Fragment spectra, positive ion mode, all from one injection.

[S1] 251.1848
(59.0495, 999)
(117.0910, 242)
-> Ion formula C12H27O5+; adduct and structure open. Energy setting: 28.
Structure candidates for C12H26O5 [M+H]+, most likely first: Tetrapropylene glycol, CC(O)COC(C)COC(C)COC(C)CO, p=0.13; none of these, p=0.87
Peak assignments: 117.0910 = C6H13O2+; 59.0495 = C3H7O+

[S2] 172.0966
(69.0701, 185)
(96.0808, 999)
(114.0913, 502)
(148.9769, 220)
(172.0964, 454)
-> C8H14NO3+; most likely C8H13NO3 as [M+H]+. No structure assigned. Energy setting: 28.
Peak assignments: 172.0964 = precursor; 114.0913 = C6H12NO+; 96.0808 = C6H10N+; 69.0701 = C5H9+

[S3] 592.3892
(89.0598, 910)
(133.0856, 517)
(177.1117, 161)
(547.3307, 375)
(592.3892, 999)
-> C26H58NO13+; most likely C26H54O13 as [M+NH4]+. No structure assigned. Energy setting: 28.
Structure candidates for C26H54O13 [M+NH4]+, most likely first: CCOCCOCCOCCOCCOCCOCCOCCOCCOCCOCCOCCOCCO, p=0.43; OCCOCCOCCOCCOCCOCCCCOCCOCCOCCOCCOCCOCCO, p=0.05; none of these, p=0.52
Peak assignments: 592.3892 = precursor; 547.3307 = C24H51O13+; 177.1117 = C8H17O4+; 133.0856 = C6H13O3+; 89.0598 = C4H9O2+

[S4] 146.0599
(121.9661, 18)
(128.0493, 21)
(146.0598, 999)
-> Ion formula C9H8NO+; adduct and structure open. A better scan would help confirm this. Energy setting: 28.
Peak assignments: 146.0598 = precursor; 128.0493 = C9H6N+

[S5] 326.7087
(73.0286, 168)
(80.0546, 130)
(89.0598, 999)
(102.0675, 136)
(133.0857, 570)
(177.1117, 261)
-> By mass alone: 89.0598 C4H9O2+, 73.0286 C3H5O2+. Energy setting: 28.

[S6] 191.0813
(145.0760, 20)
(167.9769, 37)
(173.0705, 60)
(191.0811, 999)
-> [M+H]+ of C10H10N2O2; a weak lead is Procodazole, O=C(O)CCc1nc2ccccc2[nH]1 or something close to it. Energy setting: 28.
Structure candidates for C10H10N2O2 [M+H]+, most likely first: Procodazole, O=C(O)CCc1nc2ccccc2[nH]1, p=0.42; 6,7-dimethyl-1,4-dihydroquinoxaline-2,3-dione, Cc1cc2[nH]c(=O)c(=O)[nH]c2cc1C, p=0.03; none of these, p=0.55
Peak assignments: 191.0811 = precursor; 173.0705 = C10H9N2O+; 145.0760 = C9H9N2+

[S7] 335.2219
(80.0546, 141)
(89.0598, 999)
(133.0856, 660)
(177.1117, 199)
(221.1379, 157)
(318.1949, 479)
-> C20H31O4+; most likely C20H30O4 as [M+H]+. No structure assigned. Energy setting: 28.
Structure candidates for C20H30O4 [M+H]+, most likely first: Prostaglandin J2, CCCCCC(O)C=CC1C(=O)C=CC1CC=CCCCC(=O)O, p=0.27; none of these, p=0.73

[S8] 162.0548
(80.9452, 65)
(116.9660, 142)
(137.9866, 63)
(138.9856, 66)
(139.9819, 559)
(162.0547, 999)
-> Tentative composition C9H8NO2+. The call may need more than this one scan. Energy setting: 28.

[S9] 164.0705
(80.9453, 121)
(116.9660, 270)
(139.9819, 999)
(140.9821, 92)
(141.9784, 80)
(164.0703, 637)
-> Ion formula C9H10NO2+; adduct and structure open. This ion alone may not settle the call. Much of the strong signal is not assigned to this ion. Energy setting: 28.

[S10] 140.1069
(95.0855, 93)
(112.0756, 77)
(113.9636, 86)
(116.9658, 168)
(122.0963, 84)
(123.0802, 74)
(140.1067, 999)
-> Ion formula C8H14NO+; adduct and structure open. Energy setting: 28.
Peak assignments: 140.1067 = precursor; 123.0802 = C8H11O+; 122.0963 = C8H12N+; 112.0756 = C6H10NO+; 95.0855 = C7H11+

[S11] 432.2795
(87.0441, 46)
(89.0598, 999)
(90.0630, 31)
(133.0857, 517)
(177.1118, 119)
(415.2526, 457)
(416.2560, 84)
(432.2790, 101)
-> Likely Nonaethylene glycol, OCCOCCOCCOCCOCCOCCOCCOCCOCCO (C18H38O10, [M+NH4]+). Energy setting: 28.
Structure candidates for C18H38O10 [M+NH4]+, most likely first: Nonaethylene glycol, OCCOCCOCCOCCOCCOCCOCCOCCOCCO, p=0.87; none of these, p=0.13
Peak assignments: 432.2790 = precursor; 415.2526 = C18H39O10+; 177.1118 = C8H17O4+ (*CCOCCOCCOCCO); 133.0857 = C6H13O3+ (*CCOCCOCCO); 89.0598 = C4H9O2+ (*CCOCCO); 87.0441 = C4H7O2+

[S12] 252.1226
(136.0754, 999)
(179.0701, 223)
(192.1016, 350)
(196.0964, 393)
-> Likely methyl 3-(4-hydroxyphenyl)-2-(propanoylamino)propanoate, CCC(=O)NC(Cc1ccc(O)cc1)C(=O)OC (C13H17NO4, [M+H]+). Class: Carboxylic acids and derivatives. Energy setting: 28.
Structure candidates for C13H17NO4 [M+H]+, most likely first: methyl 3-(4-hydroxyphenyl)-2-(propanoylamino)propanoate, CCC(=O)NC(Cc1ccc(O)cc1)C(=O)OC, p=0.74; none of these, p=0.26
Peak assignments: 196.0964 = C10H14NO3+ (*NC(Cc1ccc(O)cc1)C(=O)OC); 192.1016 = C11H14NO2+ (*C(Cc1ccc(O)cc1)NC(=O)CC); 179.0701 = C10H11O3+ (*C(Cc1ccc(O)cc1)C(=O)OC); 136.0754 = C8H10NO+ tyrosine immonium

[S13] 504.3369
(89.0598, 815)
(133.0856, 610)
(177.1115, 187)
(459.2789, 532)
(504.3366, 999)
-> [M+NH4]+ of C22H46O11; best candidate, uncertain: CCOCCOCCOCCOCCOCCOCCOCCOCCOCCOCCO. Class: Organooxygen compounds. Energy setting: 28.
Structure candidates for C22H46O11 [M+NH4]+, most likely first: CCOCCOCCOCCOCCOCCOCCOCCOCCOCCOCCO, p=0.63; OCCOCCOCCOCCOCCCCOCCOCCOCCOCCOCCO, p=0.03; none of these, p=0.34
Peak assignments: 504.3366 = precursor; 459.2789 = C20H43O11+; 177.1115 = C8H17O4+; 133.0856 = C6H13O3+; 89.0598 = C4H9O2+

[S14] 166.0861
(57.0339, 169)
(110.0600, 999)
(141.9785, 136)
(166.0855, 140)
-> [M+H]+ of C9H11NO2; best candidate, uncertain: parapropamol, CCC(=O)Nc1ccc(O)cc1. Energy setting: 28.
Structure candidates for C9H11NO2 [M+H]+, most likely first: parapropamol, CCC(=O)Nc1ccc(O)cc1, p=0.60; none of these, p=0.40
Peak assignments: 166.0855 = precursor; 110.0600 = C6H8NO+; 57.0339 = C3H5O+

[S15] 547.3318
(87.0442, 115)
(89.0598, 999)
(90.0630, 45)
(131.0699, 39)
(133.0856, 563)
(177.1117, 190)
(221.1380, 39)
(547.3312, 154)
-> Likely dodecaethylene glycol, OCCOCCOCCOCCOCCOCCOCCOCCOCCOCCOCCOCCO (C24H50O13, [M+H]+). Energy setting: 28.
Structure candidates for C24H50O13 [M+H]+, most likely first: dodecaethylene glycol, OCCOCCOCCOCCOCCOCCOCCOCCOCCOCCOCCOCCO, p=0.84; none of these, p=0.16
Peak assignments: 547.3312 = precursor; 177.1117 = C8H17O4+ (*CCOCCOCCOCCO); 133.0856 = C6H13O3+ (*CCOCCOCCO); 89.0598 = C4H9O2+ (*CCOCCO); 87.0442 = C4H7O2+

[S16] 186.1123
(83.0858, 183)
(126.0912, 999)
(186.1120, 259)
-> C9H16NO3+; most likely C9H15NO3 as [M+H]+. No structure assigned. Energy setting: 28.
Peak assignments: 186.1120 = precursor; 126.0912 = C7H12NO+; 83.0858 = C6H11+

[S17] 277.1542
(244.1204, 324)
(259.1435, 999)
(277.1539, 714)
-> C15H21N2O3+; most likely C15H20N2O3 as [M+H]+. No structure assigned. Energy setting: 28.
Peak assignments: 277.1539 = precursor; 259.1435 = C15H19N2O2+; 244.1204 = C14H16N2O2+•

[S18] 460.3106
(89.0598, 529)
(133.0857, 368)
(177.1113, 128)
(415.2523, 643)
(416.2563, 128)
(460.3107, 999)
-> Tentative composition C20H46NO10+. Energy setting: 28.
Peak assignments: 460.3107 = precursor; 177.1113 = C8H17O4+; 133.0857 = C6H13O3+; 89.0598 = C4H9O2+

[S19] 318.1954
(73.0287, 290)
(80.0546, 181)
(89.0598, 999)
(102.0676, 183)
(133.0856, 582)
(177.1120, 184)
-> By mass alone: 89.0598 C4H9O2+, 73.0287 C3H5O2+. Energy setting: 28.

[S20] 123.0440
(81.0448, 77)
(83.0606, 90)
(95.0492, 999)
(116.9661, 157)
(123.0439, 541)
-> C7H7O2+; most likely C7H6O2 as [M+H]+. No structure assigned. Energy setting: 28.
Structure candidates for C7H6O2 [M+H]+, most likely first: 4-hydroxybenzaldehyde, O=Cc1ccc(O)cc1, p=0.27; none of these, p=0.73
Peak assignments: 123.0439 = precursor; 95.0492 = C6H7O+

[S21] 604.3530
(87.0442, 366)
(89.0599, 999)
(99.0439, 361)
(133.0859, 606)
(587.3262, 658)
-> Tentative composition C26H54NO14+. Energy setting: 28.
Peak assignments: 587.3262 = C26H51O14+; 133.0859 = C6H13O3+; 99.0439 = C5H7O2+; 89.0599 = C4H9O2+; 87.0442 = C4H7O2+

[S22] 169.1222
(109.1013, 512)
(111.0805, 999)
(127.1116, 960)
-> C10H17O2+; most likely C10H16O2 as [M+H]+. No structure assigned. Energy setting: 28.
Structure candidates for C10H16O2 [M+H]+, most likely first: 2-methyl-2-(2-oxopropyl)cyclohexan-1-one, CC(=O)CC1(C)CCCCC1=O, p=0.05; 4,5-dimethyloct-4-ene-2,7-dione, CC(=O)CC(C)=C(C)CC(C)=O, p=0.04; 1-(2,5-dimethyl-3,4-dihydropyran-2-yl)propan-2-one, CC(=O)CC1(C)CCC(C)=CO1, p=0.04; 4-methylnon-3-ene-2,8-dione, CC(=O)C=C(C)CCCC(C)=O, p=0.03; none of these, p=0.84
Peak assignments: 127.1116 = C8H15O+; 111.0805 = C7H11O+; 109.1013 = C8H13+
